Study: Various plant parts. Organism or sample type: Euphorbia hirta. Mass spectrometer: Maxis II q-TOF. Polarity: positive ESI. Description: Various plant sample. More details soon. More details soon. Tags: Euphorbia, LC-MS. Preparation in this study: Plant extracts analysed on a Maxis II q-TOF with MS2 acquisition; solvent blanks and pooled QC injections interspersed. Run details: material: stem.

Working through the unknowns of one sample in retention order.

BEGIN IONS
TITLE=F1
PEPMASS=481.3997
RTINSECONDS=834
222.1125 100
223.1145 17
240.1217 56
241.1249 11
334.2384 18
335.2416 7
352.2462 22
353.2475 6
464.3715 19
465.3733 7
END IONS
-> C28H53N2O4+; most likely C28H49NO4 as [M+NH4]+. No structure assigned. Likely class: Fatty Acyls. Confidence 0.86.
Peak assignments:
  464.3715: C28H50NO4+ loss of NH3
  352.2462: C20H34NO4+
  240.1217: C12H18NO4+
  222.1125: C12H16NO3+

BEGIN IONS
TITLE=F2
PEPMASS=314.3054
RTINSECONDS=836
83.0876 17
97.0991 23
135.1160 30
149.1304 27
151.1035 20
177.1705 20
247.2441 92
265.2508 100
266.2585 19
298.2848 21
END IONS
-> Probably FA 18:1 methyl ester, C19H36O2, as [M+NH4]+.

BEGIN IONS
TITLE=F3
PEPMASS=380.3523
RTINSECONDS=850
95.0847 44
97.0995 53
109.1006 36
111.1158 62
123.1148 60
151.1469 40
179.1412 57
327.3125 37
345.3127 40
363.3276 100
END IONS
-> Best ion formula, uncertain: C24H46NO2+. Confidence 0.56.
Peak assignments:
  345.3127: C24H41O+ loss of H2O + NH3
  179.1412: C12H19O+
  151.1469: C11H19+
  111.1158: C8H15+
  109.1006: C8H13+
  95.0847: C7H11+

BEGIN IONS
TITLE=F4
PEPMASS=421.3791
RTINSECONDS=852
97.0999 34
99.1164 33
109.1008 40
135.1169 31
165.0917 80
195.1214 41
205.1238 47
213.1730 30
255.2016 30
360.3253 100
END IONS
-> By mass alone: 165.0917 C10H13O2+, 135.1169 C10H15+, 109.1008 C8H13+, 99.1164 C7H15+, 97.0999 C7H13+.

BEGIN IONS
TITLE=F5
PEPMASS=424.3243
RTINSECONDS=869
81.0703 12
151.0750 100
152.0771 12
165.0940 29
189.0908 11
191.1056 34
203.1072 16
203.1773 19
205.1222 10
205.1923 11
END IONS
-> By mass alone: 81.0703 C6H9+.

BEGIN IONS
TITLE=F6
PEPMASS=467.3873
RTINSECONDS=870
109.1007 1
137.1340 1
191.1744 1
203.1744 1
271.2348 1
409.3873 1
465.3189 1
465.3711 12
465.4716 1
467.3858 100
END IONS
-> Best ion formula, uncertain: C32H51O2+. A better scan would help confirm this.

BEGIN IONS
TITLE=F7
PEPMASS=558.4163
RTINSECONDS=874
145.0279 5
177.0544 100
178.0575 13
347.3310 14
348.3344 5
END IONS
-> Best ion formula, uncertain: C32H57NNaO5+. Another ion of the same compound would help confirm this. Confidence 0.63.
Peak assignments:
  347.3310: C24H43O+
  177.0544: C10H9O3+
  145.0279: C9H5O2+

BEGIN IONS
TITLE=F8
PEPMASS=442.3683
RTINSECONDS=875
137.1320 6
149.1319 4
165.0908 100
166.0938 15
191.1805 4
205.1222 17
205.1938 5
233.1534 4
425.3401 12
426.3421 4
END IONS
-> Tentatively alpha-Tocotrienol, CC(C)=CCCC(C)=CCCC(C)=CCCC1(C)CCc2c(C)c(O)c(C)c(C)c2O1 or a related isomer (C29H44O2, [M+NH4]+). Likely class: Prenol lipids. Confidence 0.52.
Peak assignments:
  425.3401: C29H45O2+ loss of NH3
  205.1938: C15H25+
  205.1222: C13H17O2+
  165.0908: C10H13O2+
  137.1320: C10H17+
Chance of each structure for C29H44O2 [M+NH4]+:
  alpha-Tocotrienol, CC(C)=CCCC(C)=CCCC(C)=CCCC1(C)CCc2c(C)c(O)c(C)c(C)c2O1 48%
  COc1cc2c(c(C)c1C)OC(C)(CCC=C(C)CCC=C(C)CCC=C(C)C)CC2 3%
  not listed 49%

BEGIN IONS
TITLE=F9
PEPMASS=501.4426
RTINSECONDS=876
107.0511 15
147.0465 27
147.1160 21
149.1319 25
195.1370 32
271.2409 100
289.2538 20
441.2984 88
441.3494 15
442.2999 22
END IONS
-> Best ion formula, uncertain: C32H57N2O2+.

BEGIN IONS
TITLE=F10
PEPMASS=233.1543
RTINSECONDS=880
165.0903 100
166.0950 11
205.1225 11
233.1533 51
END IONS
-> C15H21O2+; most likely C15H20O2 as [M+H]+. No structure assigned. Confidence 0.72.
Peak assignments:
  233.1533: C15H21O2+ precursor
  205.1225: C13H17O2+ loss of C2H4
  165.0903: C10H13O2+ loss of C5H8

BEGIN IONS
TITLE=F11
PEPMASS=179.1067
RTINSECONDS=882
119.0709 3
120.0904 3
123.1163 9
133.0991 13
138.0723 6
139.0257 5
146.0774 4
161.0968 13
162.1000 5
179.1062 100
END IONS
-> C11H15O2+; most likely C11H14O2 as [M+H]+. No structure assigned.

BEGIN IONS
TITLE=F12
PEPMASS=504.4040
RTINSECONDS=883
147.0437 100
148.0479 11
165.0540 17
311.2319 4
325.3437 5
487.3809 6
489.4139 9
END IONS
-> C31H54NO4+; most likely C31H50O4 as [M+NH4]+. No structure assigned. A better scan would help confirm this. Confidence 0.81.
Peak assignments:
  325.3437: C22H45O+
  165.0540: C9H9O3+
  147.0437: C9H7O2+

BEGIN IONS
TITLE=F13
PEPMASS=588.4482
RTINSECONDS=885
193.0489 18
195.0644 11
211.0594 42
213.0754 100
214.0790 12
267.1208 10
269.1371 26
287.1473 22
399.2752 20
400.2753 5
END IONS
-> C32H62NO8+; most likely C32H58O8 as [M+NH4]+. No structure assigned. Confidence 0.77.
Peak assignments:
  399.2752: C22H39O6+
  287.1473: C14H23O6+
  269.1371: C14H21O5+
  267.1208: C14H19O5+
  213.0754: C10H13O5+
  211.0594: C10H11O5+
  195.0644: C10H11O4+
  193.0489: C10H9O4+
Chance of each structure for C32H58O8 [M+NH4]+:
  tris(2-ethylhexyl) 2-acetyloxypropane-1,2,3-tricarboxylate, CCCCC(CC)COC(=O)CC(CC(=O)OCC(CC)CCCC)(OC(C)=O)C(=O)OCC(CC)CCCC 29%
  not listed 71%

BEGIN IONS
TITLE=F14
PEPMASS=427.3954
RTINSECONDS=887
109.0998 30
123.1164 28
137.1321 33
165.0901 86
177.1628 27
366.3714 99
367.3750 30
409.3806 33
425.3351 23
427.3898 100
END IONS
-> Ion formula C30H51O+; adduct and structure open. Confidence 1.00.
Peak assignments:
  427.3898: C30H51O+ precursor
  409.3806: C30H49+ loss of H2O
  177.1628: C13H21+
  137.1321: C10H17+
  123.1164: C9H15+
  109.0998: C8H13+

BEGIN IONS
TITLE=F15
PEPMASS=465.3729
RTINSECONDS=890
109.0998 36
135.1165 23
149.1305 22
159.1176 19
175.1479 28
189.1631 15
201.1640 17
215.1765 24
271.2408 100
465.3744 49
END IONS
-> Best ion formula, uncertain: C32H49O2+. Confidence 0.62.
Peak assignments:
  465.3744: C32H49O2+ precursor
  271.2408: C20H31+
  201.1640: C15H21+
  189.1631: C14H21+
  175.1479: C13H19+
  135.1165: C10H15+
  109.0998: C8H13+

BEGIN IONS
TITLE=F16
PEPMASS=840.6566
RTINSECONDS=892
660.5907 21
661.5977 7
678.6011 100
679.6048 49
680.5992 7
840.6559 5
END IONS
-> Probably HexCer 42:3;O4, C48H89NO10, as [M+H]+. Confidence 0.81.
Peak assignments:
  840.6559: C48H90NO10+ precursor
  680.5992: C45H78NO3+
  678.6011: C42H80NO5+
  661.5977: C39H81O7+
  660.5907: C42H78NO4+

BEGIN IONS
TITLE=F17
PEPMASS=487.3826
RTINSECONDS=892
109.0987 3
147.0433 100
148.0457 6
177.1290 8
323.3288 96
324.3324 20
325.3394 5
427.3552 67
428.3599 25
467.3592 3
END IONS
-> Best ion formula, uncertain: C31H51O4+. A better scan would help confirm this. Confidence 0.78.
Peak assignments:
  427.3552: C29H47O2+ loss of C2H4O2
  323.3288: C22H43O+
  147.0433: C9H7O2+

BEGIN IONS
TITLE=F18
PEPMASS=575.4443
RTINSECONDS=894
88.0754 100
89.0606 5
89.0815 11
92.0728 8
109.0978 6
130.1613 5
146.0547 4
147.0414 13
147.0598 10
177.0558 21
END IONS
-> Best ion formula, uncertain: C34H59N2O5+. Confidence 0.57.
Peak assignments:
  177.0558: C13H7N+•
  88.0754: C4H10NO+

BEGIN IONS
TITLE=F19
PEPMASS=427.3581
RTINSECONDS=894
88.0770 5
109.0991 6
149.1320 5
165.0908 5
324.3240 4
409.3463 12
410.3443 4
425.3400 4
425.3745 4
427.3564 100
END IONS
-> Ion formula C29H47O2+; adduct and structure open.

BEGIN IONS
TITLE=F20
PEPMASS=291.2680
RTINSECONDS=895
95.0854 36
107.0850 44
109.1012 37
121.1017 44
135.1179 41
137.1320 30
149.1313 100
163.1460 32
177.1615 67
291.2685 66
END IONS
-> C20H35O+; most likely C20H34O as [M+H]+. No structure assigned. Confidence 0.77.
Peak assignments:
  291.2685: C20H35O+ precursor
  137.1320: C10H17+
  121.1017: C9H13+
  109.1012: C8H13+
  107.0850: C8H11+
  95.0854: C7H11+

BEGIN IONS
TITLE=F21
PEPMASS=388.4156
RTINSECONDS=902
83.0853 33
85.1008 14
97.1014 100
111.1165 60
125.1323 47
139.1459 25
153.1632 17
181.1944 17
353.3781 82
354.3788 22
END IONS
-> Best ion formula, uncertain: C24H54NO2+. Another ion of the same compound would help confirm this. Confidence 0.88.
Peak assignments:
  353.3781: C24H49O+ loss of H2O + NH3
  181.1944: C13H25+
  153.1632: C11H21+
  125.1323: C9H17+
  111.1165: C8H15+
  97.1014: C7H13+
  85.1008: C6H13+
  83.0853: C6H11+

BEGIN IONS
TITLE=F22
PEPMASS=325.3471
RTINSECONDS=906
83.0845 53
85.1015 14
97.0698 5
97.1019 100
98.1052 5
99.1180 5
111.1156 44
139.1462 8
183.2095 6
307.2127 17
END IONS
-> Tentatively the lipid FOH 22:1 (C22H44O, [M+H]+). Confidence 0.56.
Peak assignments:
  183.2095: C13H27+
  111.1156: C8H15+
  97.1019: C7H13+
  85.1015: C6H13+
  83.0845: C6H11+

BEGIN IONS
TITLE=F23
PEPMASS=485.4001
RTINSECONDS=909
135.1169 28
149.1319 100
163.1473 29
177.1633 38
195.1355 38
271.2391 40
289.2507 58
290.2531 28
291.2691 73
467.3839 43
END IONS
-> C32H53O3+; most likely C32H52O3 as [M+H]+. No structure assigned. Confidence 0.81.
Peak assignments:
  467.3839: C32H51O2+ loss of H2O
  291.2691: C20H35O+
  289.2507: C20H33O+
  271.2391: C20H31+
  177.1633: C13H21+
  163.1473: C12H19+
  135.1169: C10H15+

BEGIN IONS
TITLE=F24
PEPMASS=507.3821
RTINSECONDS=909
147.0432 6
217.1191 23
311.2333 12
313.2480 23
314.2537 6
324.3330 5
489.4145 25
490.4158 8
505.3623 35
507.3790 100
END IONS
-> Ion formula C32H52NaO3+; adduct and structure open. Another ion of the same compound would help confirm this.

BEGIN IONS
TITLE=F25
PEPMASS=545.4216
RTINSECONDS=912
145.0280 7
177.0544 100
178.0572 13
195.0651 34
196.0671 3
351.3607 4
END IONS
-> Best ion formula, uncertain: C34H57O5+. Confidence 0.65.
Peak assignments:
  195.0651: C10H11O4+
  177.0544: C10H9O3+
  145.0280: C9H5O2+

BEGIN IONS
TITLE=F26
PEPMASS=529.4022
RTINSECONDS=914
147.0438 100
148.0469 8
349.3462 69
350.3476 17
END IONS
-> Best ion formula, uncertain: C32H53N2O4+. A better scan would help confirm this. Confidence 0.80.
Peak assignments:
  349.3462: C24H45O+
  147.0438: C9H7O2+

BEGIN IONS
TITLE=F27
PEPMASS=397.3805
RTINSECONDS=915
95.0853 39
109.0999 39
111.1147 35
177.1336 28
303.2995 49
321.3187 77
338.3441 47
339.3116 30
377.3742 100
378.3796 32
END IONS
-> Precursor loses HF to 377.3742. By mass alone: 95.0853 C7H11+.

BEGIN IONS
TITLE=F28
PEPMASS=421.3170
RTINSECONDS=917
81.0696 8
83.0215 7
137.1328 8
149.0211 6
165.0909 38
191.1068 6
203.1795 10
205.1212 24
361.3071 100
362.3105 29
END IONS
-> By mass alone: 137.1328 C10H17+, 81.0696 C6H9+.

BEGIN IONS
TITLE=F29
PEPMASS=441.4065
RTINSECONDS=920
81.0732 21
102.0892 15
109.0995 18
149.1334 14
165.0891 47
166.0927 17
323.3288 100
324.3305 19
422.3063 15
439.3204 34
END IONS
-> Unknown.

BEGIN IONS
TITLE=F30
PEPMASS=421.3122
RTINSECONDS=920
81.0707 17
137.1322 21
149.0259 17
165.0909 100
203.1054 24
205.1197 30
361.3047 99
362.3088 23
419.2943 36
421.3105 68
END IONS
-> Best ion formula, uncertain: C29H41O2+. Another ion of the same compound would help confirm this.

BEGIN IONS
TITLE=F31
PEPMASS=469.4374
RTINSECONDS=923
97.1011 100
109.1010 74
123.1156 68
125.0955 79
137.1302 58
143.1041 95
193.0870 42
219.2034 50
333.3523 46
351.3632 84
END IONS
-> Ion formula C28H57N2O3+; adduct and structure open. Another ion of the same compound would help confirm this.

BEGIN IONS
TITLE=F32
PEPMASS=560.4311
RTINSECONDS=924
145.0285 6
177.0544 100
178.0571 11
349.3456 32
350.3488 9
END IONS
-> C34H58NO5+; most likely C34H54O5 as [M+NH4]+. No structure assigned. Confidence 0.89.
Peak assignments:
  349.3456: C24H45O+
  177.0544: C10H9O3+
  145.0285: C9H5O2+

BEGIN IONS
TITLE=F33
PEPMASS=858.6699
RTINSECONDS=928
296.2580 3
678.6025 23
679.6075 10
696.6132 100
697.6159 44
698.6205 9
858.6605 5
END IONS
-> Probably HexCer 42:2;O5, C48H91NO11, as [M+H]+. A better scan would help confirm this. Confidence 0.79.
Peak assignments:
  858.6605: C48H92NO11+ precursor
  696.6132: C42H82NO6+
  678.6025: C42H80NO5+

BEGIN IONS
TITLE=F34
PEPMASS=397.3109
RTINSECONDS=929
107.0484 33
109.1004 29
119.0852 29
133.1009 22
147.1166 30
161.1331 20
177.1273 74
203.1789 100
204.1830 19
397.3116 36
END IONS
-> Best ion formula, uncertain: C27H41O2+. A better scan would help confirm this. Confidence 0.82.
Peak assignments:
  397.3116: C27H41O2+ precursor
  203.1789: C15H23+
  177.1273: C12H17O+
  161.1331: C12H17+
  147.1166: C11H15+
  133.1009: C10H13+
  119.0852: C9H11+
  109.1004: C8H13+
  107.0484: C7H7O+
Chance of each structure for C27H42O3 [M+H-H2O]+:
  delta7-Dafachronic acid, CC(CCCC(C)C1CCC2C3=CCC4CC(=O)CCC4(C)C3CCC21C)C(=O)O 15%
  16-Dehydroepicalcitriol, C=C1C(=CC=C2CCCC3(C)C(C(C)CCCC(C)(C)O)=CCC23)CC(O)CC1O 3%
  not listed 82%
